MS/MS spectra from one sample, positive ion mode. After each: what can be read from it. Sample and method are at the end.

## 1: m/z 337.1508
peak_list = [(177.1024, 9999, "C10H13N2O+"), (120.0809, 9628, "C8H10N+"), (70.0655, 2832, "C4H8N+"), (86.0966, 2414, "C5H12N+"), (205.0974, 2131, "C11H13N2O2+"), (133.0609, 1824, "C4H9N2O3+"), (72.0811, 1753, "C4H10N+"), (84.0809, 1532, "C5H10N+"), (129.1024, 1120, "C6H13N2O+"), (127.0503, 879, "C5H7N2O2+"), (84.0446, 729, "C4H6NO+"), (172.0717, 704, "C6H10N3O3+"), (76.0396, 691, "C2H6NO2+"), (110.0714, 571, "C5H8N3+"), (189.0870, 571, "C7H13N2O4+"), (155.0454, 525, "C6H7N2O3+"), (178.1062, 457), (319.1391, 433, "C15H19N4O4+")]
Interpretation: Tentatively NCC(=O)NC(Cc1ccccc1)C(=O)NCC(=O)NCC(=O)O or a related isomer (C15H20N4O5, [M+H]+). Likely class: Polypeptides. Confidence 0.51. Observed at 46 s.
Ranked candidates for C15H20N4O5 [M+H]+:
  NCC(=O)NC(Cc1ccccc1)C(=O)NCC(=O)NCC(=O)O (0.51)
  other (0.49)

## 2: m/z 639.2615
peak_list = [(639.2601, 9999, "precursor"), (70.0655, 5820, "C4H8N+"), (381.1747, 4282), (188.0704, 2761, "C11H10NO2+"), (354.1315, 2153), (110.0716, 1442, "C5H8N3+"), (568.2230, 1357), (129.1022, 1305, "C6H13N2O+"), (266.1110, 1240), (86.0965, 1177, "C5H12N+"), (84.0810, 1069, "C5H10N+"), (209.0902, 1049, "C8H14N2NaO3+"), (244.1667, 1036), (310.1372, 916), (102.0550, 904, "C4H8NO2+"), (280.1260, 821), (337.1450, 818), (169.0586, 770, "C5H10N2NaO3+")]
Interpretation: Ion C25H40N6NaO12+, likely [M+Na]+ of C25H40N6O12; structure open. Likely class: Polypeptides. Another ion of the same compound would help confirm this. Confidence 0.88. Observed at 56 s.

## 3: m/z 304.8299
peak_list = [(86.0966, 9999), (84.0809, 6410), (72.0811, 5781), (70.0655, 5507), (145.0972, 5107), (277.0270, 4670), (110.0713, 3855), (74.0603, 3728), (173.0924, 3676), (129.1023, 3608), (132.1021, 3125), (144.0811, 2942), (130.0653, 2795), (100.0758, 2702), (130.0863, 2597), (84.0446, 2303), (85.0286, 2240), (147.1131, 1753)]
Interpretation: By mass alone: 86.0966 C5H12N+, 85.0286 C4H5O2+, 84.0809 C5H10N+, 84.0446 C4H6NO+, 74.0603 C3H8NO+, 72.0811 C4H10N+, 70.0655 C4H8N+. Observed at 58 s.

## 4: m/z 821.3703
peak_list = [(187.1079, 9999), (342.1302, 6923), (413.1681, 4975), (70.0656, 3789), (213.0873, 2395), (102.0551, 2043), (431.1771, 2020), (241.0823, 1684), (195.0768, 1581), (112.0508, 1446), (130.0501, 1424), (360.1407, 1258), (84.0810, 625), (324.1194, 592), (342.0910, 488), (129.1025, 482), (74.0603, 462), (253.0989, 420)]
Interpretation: By mass alone: 130.0501 C5H8NO3+, 102.0551 C4H8NO2+, 84.0810 C5H10N+, 70.0656 C4H8N+. Observed at 58 s.

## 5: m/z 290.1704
peak_list = [(70.0655, 9999, "C4H8N+"), (72.0812, 7963, "C4H10N+"), (86.0966, 7465, "C5H12N+"), (132.1021, 5068, "C6H14NO2+"), (85.0286, 4265, "C4H5O2+"), (84.0809, 4189, "C5H10N+"), (120.0809, 3730, "C8H10N+"), (159.0770, 3361, "C6H11N2O3+"), (74.0604, 3359, "C3H8NO+"), (129.1024, 2494, "C6H13N2O+"), (131.0816, 2374, "C5H11N2O2+"), (116.0708, 1922, "C5H10NO2+"), (189.1238, 1875, "C8H17N2O3+"), (110.0714, 1780, "C5H8N3+"), (84.0445, 1684, "C4H6NO+"), (143.1178, 1409, "C7H15N2O+"), (175.1192, 1218), (129.0551, 1189, "C6H9O3+")]
Interpretation: Best ion formula, uncertain: C12H24N3O5+. Confidence 0.69. Observed at 65 s.

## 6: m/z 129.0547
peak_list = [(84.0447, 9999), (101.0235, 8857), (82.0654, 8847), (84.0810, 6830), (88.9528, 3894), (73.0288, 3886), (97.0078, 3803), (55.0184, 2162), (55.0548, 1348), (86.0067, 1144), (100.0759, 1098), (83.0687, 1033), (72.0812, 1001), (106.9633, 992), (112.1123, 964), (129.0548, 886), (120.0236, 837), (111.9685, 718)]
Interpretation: Losses from the precursor: C2H4 to 101.0235, C2H2O3 to 55.0548. By mass alone: 101.0235 C4H5O3+, 84.0447 C4H6NO+, 73.0288 C3H5O2+, 55.0548 C4H7+, 55.0184 C3H3O+. Observed at 91 s.

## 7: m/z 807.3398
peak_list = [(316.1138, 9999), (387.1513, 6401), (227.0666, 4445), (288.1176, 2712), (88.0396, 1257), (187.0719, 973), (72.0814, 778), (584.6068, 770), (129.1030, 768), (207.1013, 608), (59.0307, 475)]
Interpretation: Best ion formula, uncertain: C32H53N8O14S+. What was isolated is the M+2 isotope of that ion. Confidence 0.52. Observed at 92 s.

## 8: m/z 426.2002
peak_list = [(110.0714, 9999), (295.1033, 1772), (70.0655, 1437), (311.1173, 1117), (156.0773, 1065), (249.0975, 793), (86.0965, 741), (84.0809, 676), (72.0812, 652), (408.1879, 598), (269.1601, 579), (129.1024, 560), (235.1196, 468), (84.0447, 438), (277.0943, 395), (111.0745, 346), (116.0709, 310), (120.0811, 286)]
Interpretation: By mass alone: 129.1024 C6H13N2O+, 86.0965 C5H12N+, 84.0809 C5H10N+, 72.0812 C4H10N+, 70.0655 C4H8N+. Observed at 95 s.
